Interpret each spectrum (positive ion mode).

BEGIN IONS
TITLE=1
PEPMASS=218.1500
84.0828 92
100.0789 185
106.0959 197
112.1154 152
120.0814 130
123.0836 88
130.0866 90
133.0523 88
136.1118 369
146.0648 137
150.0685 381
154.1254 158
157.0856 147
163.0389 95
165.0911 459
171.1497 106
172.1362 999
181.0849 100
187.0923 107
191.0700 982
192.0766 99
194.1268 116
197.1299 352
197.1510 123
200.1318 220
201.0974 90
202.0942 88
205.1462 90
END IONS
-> No confident formula. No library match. Eluted at 2.0 min.

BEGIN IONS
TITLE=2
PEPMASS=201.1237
83.8916 135
86.0958 993 C5H12N+ (loss of C4H5NO3)
97.1016 246 C7H13+ (loss of C2H4N2O3)
110.0714 360
112.0872 199
114.0673 223
123.0840 176
128.0578 108
132.1032 762 C6H14NO2+ (loss of C3H3NO)
138.1292 135
140.1066 996 C8H14NO+ (loss of CH3NO2)
141.0887 120
147.0653 144
154.0078 97
154.1289 100
156.1060 129
157.1122 261
158.1196 999
159.0962 100
159.1223 170
169.0223 114
173.1273 135
174.1343 211
175.1380 108
183.1120 185 C9H15N2O2+ (loss of H2O)
189.0641 108
193.7731 123
201.1275 264
END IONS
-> Ion formula probably C9H17N2O3+. Eluted at 2.2 min.

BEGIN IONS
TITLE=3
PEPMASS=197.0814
97.0723 22
109.0674 41
123.0450 257 C7H7O2+ (loss of C3H6O2)
137.0608 27
137.1054 21
151.0782 92
161.0580 49
179.0709 999 C10H11O3+ (loss of H2O)
180.0734 109
197.0819 87
END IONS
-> C10H13O4+; most likely C10H12O4 as [M+H]+. No structure assigned. A better scan would help confirm this. Eluted at 2.3 min.

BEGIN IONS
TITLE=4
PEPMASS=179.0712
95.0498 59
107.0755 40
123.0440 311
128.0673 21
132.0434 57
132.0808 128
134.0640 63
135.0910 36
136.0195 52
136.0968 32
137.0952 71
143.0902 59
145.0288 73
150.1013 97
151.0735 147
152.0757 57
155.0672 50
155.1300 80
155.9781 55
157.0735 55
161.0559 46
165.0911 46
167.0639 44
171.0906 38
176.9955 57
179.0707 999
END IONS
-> Ion formula probably C10H11O3+. Eluted at 2.3 min.

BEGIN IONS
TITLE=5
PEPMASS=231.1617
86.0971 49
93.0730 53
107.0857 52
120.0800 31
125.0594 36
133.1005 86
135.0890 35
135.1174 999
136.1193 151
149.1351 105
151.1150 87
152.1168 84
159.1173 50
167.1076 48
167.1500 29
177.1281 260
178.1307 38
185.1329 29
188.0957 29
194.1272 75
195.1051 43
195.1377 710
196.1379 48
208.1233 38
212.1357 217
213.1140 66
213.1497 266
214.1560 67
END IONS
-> Low-mass fragments fit 159.1173 C12H15+. No confident formula. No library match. Eluted at 2.7 min.

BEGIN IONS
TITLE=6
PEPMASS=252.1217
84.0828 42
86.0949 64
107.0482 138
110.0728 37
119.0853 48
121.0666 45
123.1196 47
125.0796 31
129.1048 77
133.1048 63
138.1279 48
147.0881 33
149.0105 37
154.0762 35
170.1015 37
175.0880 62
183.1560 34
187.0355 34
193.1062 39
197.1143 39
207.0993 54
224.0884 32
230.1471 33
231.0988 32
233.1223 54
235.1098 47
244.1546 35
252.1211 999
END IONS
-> Composition C11H19NNaO4+; not identified further. This ion alone may not settle the call. Eluted at 2.8 min.

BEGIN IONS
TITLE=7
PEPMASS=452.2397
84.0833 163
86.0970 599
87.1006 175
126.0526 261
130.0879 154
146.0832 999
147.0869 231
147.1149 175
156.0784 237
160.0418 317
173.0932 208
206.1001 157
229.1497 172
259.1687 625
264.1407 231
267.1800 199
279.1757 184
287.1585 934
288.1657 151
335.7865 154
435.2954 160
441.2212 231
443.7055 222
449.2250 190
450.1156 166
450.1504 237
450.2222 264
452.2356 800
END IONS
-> Low-mass fragments fit 130.0879 C6H12NO2+, 86.0970 C5H12N+. Possible markers: 86.0970 (leucine or isoleucine immonium). No confident formula. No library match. Eluted at 3.0 min.

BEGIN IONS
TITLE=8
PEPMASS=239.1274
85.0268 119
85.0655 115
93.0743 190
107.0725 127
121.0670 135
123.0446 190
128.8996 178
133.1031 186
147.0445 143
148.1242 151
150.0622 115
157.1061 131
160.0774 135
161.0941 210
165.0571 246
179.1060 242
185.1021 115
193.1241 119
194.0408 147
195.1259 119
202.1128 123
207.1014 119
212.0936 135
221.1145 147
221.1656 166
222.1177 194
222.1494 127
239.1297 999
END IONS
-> Ion formula probably C13H19O4+. Some main peaks are unassigned, so the spectrum may be mixed. Eluted at 3.0 min.

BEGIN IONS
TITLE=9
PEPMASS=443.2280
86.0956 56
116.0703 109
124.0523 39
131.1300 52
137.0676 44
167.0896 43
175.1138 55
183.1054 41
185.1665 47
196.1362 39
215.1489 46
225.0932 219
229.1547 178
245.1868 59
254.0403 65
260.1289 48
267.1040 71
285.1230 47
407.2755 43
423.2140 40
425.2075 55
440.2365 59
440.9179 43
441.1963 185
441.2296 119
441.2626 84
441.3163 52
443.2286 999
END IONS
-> Low-mass fragments fit 131.1300 C5H15N4+, 116.0703 C5H10NO2+, 86.0956 C5H12N+. Possible markers: 86.0956 (leucine or isoleucine immonium). No confident formula. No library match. Eluted at 3.1 min.

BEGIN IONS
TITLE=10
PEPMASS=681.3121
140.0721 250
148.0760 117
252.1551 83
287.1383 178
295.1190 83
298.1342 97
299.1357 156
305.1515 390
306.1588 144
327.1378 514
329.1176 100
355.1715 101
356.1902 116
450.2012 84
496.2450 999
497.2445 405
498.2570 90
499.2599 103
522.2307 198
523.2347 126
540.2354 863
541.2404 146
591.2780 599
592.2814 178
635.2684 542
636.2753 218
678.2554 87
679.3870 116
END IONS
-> Precursor loses C2H6O to 635.2684. Low-mass fragments fit 140.0721 C7H10NO2+. No confident formula. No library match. Eluted at 3.3 min.

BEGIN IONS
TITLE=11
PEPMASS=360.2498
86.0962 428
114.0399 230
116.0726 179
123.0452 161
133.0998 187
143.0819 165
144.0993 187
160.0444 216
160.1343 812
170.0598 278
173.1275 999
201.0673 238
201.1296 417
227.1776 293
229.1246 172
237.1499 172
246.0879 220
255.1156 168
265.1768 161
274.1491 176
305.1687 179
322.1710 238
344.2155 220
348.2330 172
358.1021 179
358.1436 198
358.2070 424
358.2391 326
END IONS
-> Ion formula probably C17H34N3O5+. Eluted at 3.4 min.

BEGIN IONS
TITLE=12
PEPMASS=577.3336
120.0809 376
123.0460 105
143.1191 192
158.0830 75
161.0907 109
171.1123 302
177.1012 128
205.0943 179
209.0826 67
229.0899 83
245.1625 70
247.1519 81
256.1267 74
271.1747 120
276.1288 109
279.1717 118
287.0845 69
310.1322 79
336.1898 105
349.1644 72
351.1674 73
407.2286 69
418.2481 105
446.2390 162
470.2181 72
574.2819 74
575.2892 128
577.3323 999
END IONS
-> Low-mass fragments fit 143.1191 C7H15N2O+, 120.0809 C8H10N+. Possible markers: 120.0809 (phenylalanine immonium). No confident formula. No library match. Eluted at 3.5 min.

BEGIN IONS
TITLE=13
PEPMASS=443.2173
86.0969 150 C5H12N+
93.0712 78 C7H9+
117.0329 78 C8H5O+
118.0860 94 C5H12NO2+
127.0282 76
128.0678 79
137.0600 78 C8H9O2+
145.0292 174 C9H5O2+
149.0597 101 C9H9O2+
160.0464 98
163.1105 177
171.1155 99
177.0558 999 C10H9O3+
178.0592 118
208.0777 87 C14H10NO+
249.0998 78
251.1756 115 C14H23N2O2+ (loss of C10H8O4)
267.1721 394 C14H23N2O3+ (loss of C10H8O3)
269.1928 112 C19H25O+ (loss of C5H6N2O5)
282.0804 84
299.2440 79
326.1869 81
369.2421 135
388.2550 81
441.1768 98
441.2419 143
441.2875 114
443.2193 791 C24H31N2O6+ (precursor)
END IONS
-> Ion formula probably C24H31N2O6+. Eluted at 3.7 min.

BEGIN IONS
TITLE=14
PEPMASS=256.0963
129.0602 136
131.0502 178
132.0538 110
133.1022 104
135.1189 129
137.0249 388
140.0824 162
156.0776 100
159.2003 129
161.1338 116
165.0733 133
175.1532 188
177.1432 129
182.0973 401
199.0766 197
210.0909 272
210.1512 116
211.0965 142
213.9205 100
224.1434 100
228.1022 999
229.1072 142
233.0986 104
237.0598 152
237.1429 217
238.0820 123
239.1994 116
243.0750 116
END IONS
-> C15H14NO3+; most likely C15H13NO3 as [M+H]+. No structure assigned. Eluted at 3.8 min.

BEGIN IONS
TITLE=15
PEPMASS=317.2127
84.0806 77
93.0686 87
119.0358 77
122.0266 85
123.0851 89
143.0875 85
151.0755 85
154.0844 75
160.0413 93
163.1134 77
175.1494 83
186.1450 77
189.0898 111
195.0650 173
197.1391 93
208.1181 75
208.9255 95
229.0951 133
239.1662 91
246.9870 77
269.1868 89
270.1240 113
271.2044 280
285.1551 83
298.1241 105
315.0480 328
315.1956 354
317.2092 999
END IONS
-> Precursor loses C6H6 to 239.1662. Low-mass fragments fit 84.0806 C5H10N+. Possible markers: 84.0806 (lysine or pipecolate immonium). No confident formula. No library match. Eluted at 4.1 min.

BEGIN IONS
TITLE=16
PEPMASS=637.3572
86.0963 48 C5H12N+
178.0928 36
211.1219 39
271.1069 48 C15H15N2O3+
299.1399 36
331.1682 36
335.1992 36
343.1656 87 C19H23N2O4+
344.1729 148 C16H26NO7+
345.1732 58
349.2075 39
381.2143 38
395.2146 35
406.1995 34
438.2035 53 C24H28N3O5+ (loss of C11H21NO2)
452.2193 56 C25H30N3O5+ (loss of C10H19NO2)
466.2327 999 C26H32N3O5+ (loss of C9H17NO2)
467.2394 377
468.2459 195
469.2539 43
589.2698 43
589.3032 40
591.3188 720 C33H43N4O6+ (loss of C2H6O)
592.3248 297
593.3246 36
594.3183 50 C33H44N3O7+ (loss of C2H5N)
635.3345 56
637.3580 330 C35H49N4O7+ (precursor)
END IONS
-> Ion formula probably C35H49N4O7+. Eluted at 4.2 min.

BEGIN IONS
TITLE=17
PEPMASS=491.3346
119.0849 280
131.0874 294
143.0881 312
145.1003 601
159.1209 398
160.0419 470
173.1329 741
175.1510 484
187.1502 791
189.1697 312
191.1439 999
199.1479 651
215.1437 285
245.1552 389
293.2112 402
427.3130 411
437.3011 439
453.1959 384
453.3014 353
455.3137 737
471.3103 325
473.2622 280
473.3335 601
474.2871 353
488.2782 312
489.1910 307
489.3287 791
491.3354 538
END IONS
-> Ion formula probably C29H47O6+. Eluted at 4.3 min.

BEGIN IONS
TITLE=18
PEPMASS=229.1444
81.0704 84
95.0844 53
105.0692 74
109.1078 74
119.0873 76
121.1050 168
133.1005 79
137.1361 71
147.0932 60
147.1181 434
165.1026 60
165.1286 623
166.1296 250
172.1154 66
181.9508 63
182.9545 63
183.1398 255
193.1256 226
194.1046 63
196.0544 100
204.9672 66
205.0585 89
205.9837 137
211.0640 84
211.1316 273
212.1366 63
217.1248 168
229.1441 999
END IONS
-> Ion formula probably C12H21O4+. Eluted at 4.5 min.

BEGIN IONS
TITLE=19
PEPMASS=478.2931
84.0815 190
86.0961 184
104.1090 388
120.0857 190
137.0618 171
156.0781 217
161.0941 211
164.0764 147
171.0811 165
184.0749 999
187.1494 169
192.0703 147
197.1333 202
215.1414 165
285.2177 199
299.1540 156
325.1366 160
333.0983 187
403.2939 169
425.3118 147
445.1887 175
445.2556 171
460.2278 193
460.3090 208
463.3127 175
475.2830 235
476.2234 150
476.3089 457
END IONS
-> Ion formula probably C23H45NO7P+. A better scan would help confirm this. Eluted at 4.6 min.

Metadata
Species: Mus musculus
Mass spectrometer: maXis
Preparation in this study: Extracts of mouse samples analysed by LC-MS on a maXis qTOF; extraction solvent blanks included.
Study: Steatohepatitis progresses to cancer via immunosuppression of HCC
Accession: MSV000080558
